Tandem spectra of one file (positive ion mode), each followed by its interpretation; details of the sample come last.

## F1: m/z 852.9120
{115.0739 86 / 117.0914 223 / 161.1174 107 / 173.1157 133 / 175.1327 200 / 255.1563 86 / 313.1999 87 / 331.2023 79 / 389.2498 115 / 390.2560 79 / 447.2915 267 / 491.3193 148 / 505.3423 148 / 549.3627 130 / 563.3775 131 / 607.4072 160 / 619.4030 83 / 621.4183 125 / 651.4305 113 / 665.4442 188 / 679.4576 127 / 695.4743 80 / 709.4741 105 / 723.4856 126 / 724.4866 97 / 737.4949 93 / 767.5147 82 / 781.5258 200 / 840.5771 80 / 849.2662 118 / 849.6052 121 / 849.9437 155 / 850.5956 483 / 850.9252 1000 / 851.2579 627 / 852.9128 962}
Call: Fragments with one fitting formula: 117.0914 C6H13O2+. Formula: undetermined. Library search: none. Observed at 617 s.

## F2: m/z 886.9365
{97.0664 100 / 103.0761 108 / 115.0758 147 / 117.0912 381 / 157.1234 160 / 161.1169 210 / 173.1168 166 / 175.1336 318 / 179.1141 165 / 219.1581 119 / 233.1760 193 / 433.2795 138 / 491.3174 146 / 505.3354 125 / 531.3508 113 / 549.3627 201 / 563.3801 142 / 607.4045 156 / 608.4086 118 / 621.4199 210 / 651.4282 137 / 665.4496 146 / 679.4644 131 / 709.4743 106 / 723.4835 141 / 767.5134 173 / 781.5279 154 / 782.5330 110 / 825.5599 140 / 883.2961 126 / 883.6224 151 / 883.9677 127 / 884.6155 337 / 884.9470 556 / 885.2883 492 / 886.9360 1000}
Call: Fragments with one fitting formula: 115.0758 C6H11O2+, 103.0761 C5H11O2+. Formula: undetermined. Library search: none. Observed at 620 s.

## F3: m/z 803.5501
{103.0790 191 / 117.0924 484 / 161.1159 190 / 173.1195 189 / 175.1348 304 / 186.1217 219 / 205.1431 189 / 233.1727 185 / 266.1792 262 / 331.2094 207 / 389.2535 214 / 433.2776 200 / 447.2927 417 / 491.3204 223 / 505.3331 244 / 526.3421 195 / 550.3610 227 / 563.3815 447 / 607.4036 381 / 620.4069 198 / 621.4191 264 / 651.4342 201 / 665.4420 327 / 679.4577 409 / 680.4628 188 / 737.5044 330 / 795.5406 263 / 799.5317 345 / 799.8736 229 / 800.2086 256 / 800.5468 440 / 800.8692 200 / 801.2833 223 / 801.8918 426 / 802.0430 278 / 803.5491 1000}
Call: Best ion formula, uncertain: C48H76NaO8+. A better scan would help confirm this. Observed at 630 s.

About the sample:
Sample origin: Cyanobacteria
MS platform: maXis
Dataset: Cyanobacteria Plate 32 33 34
MassIVE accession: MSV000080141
